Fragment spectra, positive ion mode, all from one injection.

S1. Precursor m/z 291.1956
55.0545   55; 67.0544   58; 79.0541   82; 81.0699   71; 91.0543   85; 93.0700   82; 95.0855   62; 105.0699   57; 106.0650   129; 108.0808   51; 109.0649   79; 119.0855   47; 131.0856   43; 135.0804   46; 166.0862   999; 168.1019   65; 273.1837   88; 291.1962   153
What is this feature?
Ion formula C18H27O3+; adduct and structure open. Some main peaks are unassigned, so the spectrum may be mixed. tR 5.0 min.

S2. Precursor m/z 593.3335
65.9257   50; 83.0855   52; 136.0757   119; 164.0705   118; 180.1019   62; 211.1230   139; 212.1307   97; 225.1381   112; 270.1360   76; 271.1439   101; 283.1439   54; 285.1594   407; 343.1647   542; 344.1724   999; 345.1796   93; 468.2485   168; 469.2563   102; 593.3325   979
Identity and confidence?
Ion C33H45N4O6+, likely [M+H]+ of C33H44N4O6; structure open. Likely class: Tetrapyrroles and derivatives. tR 5.0 min.
Structure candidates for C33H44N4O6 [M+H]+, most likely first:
CCC1=C(C)C(CC2=NC(=Cc3[nH]c(CC4NC(=O)C(C)C4CC)c(C)c3CCC(=O)O)C(CCC(=O)O)=C2C)NC1=O (in silico) 0.17
other 0.83
Peaks:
83.0855: C6H11+
136.0757: C8H10NO+
164.0705: C9H10NO2+
180.1019: C10H14NO2+
211.1230: C14H15N2+
225.1381: C15H17N2+
271.1439: C16H19N2O2+
283.1439: C17H19N2O2+
285.1594: C17H21N2O2+
343.1647: C19H23N2O4+
344.1724: C19H24N2O4+•
345.1796: C19H25N2O4+
468.2485: C26H34N3O5+ (loss of C7H11NO)
593.3325: C33H45N4O6+ precursor

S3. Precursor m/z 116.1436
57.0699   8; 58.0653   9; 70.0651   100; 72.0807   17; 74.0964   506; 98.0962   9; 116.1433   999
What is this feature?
Ion C7H18N+, likely [M+H]+ of C7H17N; structure open. Likely class: Organonitrogen compounds. tR 5.0 min.
Structure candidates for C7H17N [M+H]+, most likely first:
Butylisopropylamine, CCCCNC(C)C 0.17
methanidyl(dipropyl)azanium, [CH2-][NH+](CCC)CCC 0.03
other 0.80
Peaks:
74.0964: C4H12N+ (loss of C3H6)
116.1433: C7H18N+ precursor

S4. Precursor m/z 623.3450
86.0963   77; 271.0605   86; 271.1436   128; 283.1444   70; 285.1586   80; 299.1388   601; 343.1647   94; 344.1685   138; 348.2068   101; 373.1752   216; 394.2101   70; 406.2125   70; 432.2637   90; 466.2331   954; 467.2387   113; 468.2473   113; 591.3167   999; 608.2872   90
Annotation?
Ion C34H47N4O7+, likely [M+H]+ of C34H46N4O7; structure open. Likely class: Tetrapyrroles and derivatives. tR 4.9 min.
Peaks:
86.0963: C5H12N+
271.1436: C16H19N2O2+
283.1444: C17H19N2O2+
285.1586: C17H21N2O2+
299.1388: C17H19N2O3+
343.1647: C19H23N2O4+
344.1685: C14H24N4O6+•
348.2068: C22H26N3O+
373.1752: C20H25N2O5+
406.2125: C24H28N3O3+
432.2637: C27H34N3O2+ (loss of C7H13NO5)
466.2331: C26H32N3O5+ (loss of C8H15NO2)
468.2473: C26H34N3O5+ (loss of C8H13NO2)
591.3167: C33H43N4O6+ (loss of CH4O)

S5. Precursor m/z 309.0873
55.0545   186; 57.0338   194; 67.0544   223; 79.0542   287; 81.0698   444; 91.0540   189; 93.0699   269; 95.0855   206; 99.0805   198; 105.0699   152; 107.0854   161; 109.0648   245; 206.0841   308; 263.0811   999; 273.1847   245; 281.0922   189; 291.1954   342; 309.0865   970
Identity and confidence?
Ion C17H13N2O4+, likely [M+H]+ of C17H12N2O4; structure open. tR 4.9 min.

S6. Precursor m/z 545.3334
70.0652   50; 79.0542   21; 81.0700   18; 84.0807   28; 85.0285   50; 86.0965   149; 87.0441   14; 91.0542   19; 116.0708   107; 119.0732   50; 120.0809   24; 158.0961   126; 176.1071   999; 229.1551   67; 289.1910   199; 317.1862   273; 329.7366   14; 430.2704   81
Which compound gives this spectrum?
Ion C29H45N4O6+, likely [M+H]+ of C29H44N4O6; structure open. tR 5.0 min.
Peaks:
70.0652: C4H8N+
85.0285: C4H5O2+
86.0965: C5H12N+
116.0708: C5H10NO2+
158.0961: C11H12N+
176.1071: C11H14NO+
229.1551: C11H21N2O3+
289.1910: C17H25N2O2+
317.1862: C18H25N2O3+
430.2704: C24H36N3O4+ (loss of C5H9NO2)

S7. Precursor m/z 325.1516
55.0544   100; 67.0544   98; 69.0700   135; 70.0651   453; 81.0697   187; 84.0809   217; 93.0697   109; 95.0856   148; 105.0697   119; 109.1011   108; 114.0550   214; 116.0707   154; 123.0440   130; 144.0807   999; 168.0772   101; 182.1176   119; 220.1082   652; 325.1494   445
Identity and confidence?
Ion C14H21N4O5+, likely [M+H]+ of C14H20N4O5; structure open. Likely class: Carboxylic acids and derivatives. A better scan would help confirm this. tR 4.9 min.
Peaks:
55.0544: C4H7+
67.0544: C5H7+
69.0700: C5H9+
70.0651: C4H8N+
81.0697: C6H9+
84.0809: C5H10N+
93.0697: C7H9+
95.0856: C7H11+
105.0697: C8H9+
109.1011: C8H13+
114.0550: C5H8NO2+
116.0707: C5H10NO2+
123.0440: C7H7O2+
144.0807: C10H10N+ (loss of C4H11N3O5)
168.0772: C7H10N3O2+ (loss of C7H11NO3)
182.1176: C10H16NO2+ (loss of C4H5N3O3)
220.1082: C11H14N3O2+ (loss of C3H7NO3)
325.1494: C14H21N4O5+ precursor

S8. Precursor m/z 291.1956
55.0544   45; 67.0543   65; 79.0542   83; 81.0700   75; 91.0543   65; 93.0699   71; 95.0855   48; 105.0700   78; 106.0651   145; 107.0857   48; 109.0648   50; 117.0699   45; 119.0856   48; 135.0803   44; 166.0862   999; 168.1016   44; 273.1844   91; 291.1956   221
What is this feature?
Ion formula C18H27O3+; adduct and structure open. Some main peaks are unassigned, so the spectrum may be mixed. tR 4.9 min.

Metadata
Organism or sample type: Mus musculus
Mass spectrometer: Q Exactive
Method: Q Exactive
Material: feces
Strain: C57BL/6J
Data set: Hyperglycemic Gut Antibiotic Resilience
